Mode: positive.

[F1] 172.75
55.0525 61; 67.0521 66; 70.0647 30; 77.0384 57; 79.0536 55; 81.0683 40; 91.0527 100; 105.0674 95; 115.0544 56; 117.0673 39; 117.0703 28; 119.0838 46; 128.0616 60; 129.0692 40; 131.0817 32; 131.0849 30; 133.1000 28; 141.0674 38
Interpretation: No formula scored well. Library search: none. RT 444 s.

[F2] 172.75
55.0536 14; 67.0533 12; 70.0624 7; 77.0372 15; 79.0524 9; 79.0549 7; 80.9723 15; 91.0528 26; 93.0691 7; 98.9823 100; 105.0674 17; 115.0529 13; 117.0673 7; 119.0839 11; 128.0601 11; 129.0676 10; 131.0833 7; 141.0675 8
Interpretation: No formula scored well. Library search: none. RT 471 s.

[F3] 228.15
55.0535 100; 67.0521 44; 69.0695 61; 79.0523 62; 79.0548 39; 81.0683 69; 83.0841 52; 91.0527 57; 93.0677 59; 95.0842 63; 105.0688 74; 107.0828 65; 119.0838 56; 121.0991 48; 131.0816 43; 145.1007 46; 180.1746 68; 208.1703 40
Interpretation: By mass alone: 69.0695 C5H9+. No formula scored well. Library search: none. RT 499 s.

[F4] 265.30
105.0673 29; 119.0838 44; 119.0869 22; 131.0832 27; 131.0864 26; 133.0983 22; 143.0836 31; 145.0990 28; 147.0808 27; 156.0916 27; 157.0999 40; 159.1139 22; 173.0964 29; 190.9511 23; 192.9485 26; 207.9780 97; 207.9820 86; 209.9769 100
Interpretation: No formula scored well. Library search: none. RT 504 s.

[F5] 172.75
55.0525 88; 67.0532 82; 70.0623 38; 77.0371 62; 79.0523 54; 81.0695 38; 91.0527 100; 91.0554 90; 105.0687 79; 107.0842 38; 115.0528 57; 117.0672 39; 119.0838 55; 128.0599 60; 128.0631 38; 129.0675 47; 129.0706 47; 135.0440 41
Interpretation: No formula scored well. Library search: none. RT 516 s.

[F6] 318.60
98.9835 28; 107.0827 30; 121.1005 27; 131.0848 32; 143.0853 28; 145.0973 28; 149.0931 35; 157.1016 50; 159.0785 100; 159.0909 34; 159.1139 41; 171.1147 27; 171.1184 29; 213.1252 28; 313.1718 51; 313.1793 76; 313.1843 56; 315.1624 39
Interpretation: No formula scored well. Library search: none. RT 556 s.

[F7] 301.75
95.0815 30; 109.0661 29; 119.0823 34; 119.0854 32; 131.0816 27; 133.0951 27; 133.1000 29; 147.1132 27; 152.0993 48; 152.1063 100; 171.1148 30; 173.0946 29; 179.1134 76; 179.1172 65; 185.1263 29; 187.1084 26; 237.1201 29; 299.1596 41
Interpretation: No formula scored well. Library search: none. RT 557 s.

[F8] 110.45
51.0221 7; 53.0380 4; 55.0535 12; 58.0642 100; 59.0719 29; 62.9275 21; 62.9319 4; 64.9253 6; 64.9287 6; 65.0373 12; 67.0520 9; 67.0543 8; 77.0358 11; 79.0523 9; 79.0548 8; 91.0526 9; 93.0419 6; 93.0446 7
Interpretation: No formula scored well. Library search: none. RT 575 s.

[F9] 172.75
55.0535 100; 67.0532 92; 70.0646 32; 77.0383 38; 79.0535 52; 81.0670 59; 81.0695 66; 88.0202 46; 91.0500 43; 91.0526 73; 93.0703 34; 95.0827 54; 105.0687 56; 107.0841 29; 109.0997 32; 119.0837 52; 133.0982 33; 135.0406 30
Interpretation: No formula scored well. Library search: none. RT 576 s.

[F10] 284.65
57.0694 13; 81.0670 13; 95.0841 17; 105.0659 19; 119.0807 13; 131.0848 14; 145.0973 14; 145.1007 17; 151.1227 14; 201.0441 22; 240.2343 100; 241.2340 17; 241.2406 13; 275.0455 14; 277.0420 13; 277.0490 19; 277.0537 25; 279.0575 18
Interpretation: No formula scored well. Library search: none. RT 578 s.

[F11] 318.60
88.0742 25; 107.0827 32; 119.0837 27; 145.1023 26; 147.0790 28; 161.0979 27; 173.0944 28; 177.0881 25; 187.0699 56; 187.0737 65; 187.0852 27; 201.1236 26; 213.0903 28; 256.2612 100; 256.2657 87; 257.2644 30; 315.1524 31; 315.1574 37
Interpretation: No formula scored well. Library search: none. RT 587 s.

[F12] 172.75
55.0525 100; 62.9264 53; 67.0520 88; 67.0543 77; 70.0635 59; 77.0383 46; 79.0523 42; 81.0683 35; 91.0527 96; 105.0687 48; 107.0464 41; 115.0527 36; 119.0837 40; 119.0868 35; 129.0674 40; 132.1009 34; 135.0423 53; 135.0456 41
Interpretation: No formula scored well. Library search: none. RT 602 s.

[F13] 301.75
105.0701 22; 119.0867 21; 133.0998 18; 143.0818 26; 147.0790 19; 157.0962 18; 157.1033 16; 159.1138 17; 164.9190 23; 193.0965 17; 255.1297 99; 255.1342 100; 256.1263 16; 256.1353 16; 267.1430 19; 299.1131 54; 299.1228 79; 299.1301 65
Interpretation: No formula scored well. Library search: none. RT 619 s.

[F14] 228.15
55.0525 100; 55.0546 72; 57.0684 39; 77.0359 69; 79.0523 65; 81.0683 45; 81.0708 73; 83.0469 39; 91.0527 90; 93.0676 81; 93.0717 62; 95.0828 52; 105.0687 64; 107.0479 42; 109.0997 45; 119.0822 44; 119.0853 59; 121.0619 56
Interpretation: By mass alone: 119.0853 C9H11+, 55.0546 C4H7+. No formula scored well. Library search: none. RT 646 s.

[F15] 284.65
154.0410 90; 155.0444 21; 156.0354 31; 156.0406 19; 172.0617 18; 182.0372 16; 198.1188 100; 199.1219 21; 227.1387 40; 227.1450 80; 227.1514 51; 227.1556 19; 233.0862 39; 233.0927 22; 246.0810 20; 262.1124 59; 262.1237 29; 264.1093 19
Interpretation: No formula scored well. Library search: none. RT 659 s.

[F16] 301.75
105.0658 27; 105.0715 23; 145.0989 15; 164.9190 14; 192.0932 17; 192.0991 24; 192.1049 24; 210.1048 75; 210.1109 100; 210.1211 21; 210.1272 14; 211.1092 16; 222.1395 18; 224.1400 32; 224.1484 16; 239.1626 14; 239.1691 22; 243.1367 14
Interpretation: No formula scored well. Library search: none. RT 670 s.

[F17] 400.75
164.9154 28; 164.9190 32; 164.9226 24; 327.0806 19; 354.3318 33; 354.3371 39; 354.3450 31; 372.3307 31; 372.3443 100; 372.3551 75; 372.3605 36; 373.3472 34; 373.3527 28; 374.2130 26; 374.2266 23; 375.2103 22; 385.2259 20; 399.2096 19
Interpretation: No formula scored well. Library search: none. RT 671 s.

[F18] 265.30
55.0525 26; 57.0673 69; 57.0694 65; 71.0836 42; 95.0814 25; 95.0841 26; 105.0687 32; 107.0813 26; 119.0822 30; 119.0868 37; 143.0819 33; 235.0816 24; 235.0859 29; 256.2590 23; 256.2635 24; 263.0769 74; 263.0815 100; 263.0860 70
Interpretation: No formula scored well. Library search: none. RT 677 s.

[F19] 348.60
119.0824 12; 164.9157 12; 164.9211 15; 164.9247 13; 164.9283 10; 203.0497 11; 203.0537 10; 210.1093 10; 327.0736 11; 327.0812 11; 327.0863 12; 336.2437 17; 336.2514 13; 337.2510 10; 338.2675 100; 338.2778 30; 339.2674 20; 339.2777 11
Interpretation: No formula scored well. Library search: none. RT 686 s.

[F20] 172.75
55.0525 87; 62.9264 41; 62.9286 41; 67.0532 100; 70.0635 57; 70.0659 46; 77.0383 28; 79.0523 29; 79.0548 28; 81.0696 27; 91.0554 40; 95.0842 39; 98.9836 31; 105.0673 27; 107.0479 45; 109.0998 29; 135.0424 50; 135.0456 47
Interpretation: No formula scored well. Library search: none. RT 702 s.

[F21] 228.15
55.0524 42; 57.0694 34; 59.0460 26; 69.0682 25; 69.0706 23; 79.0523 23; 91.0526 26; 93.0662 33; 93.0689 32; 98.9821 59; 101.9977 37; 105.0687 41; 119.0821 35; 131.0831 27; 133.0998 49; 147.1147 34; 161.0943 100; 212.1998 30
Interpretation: No formula scored well. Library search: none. RT 703 s.

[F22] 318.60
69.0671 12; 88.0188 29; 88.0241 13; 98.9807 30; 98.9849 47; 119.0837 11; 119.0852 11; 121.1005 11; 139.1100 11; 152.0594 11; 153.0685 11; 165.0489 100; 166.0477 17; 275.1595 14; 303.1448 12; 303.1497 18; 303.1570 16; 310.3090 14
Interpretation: No formula scored well. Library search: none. RT 719 s.

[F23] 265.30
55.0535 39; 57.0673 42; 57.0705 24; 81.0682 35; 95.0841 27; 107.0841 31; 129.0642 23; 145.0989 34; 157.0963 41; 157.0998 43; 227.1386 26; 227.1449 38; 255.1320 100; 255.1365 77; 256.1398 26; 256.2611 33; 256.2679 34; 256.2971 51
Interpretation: No formula scored well. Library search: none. RT 720 s.

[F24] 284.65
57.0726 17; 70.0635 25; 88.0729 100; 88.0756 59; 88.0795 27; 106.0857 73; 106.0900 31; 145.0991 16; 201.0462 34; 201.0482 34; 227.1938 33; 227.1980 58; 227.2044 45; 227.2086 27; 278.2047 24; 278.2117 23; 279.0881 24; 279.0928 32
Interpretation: No formula scored well. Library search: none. RT 729 s.

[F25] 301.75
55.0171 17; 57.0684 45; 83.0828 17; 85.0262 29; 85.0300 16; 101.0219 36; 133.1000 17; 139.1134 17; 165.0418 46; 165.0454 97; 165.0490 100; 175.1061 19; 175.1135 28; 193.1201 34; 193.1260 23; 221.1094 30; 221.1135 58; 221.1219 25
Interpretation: No formula scored well. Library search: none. RT 743 s.

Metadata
Organism listed for the study: Water
Preparation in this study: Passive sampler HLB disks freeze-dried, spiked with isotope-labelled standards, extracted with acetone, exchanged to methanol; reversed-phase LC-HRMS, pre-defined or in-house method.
Material: drinking water passive sampler extract
Method: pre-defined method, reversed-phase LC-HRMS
Tags: Network
Repository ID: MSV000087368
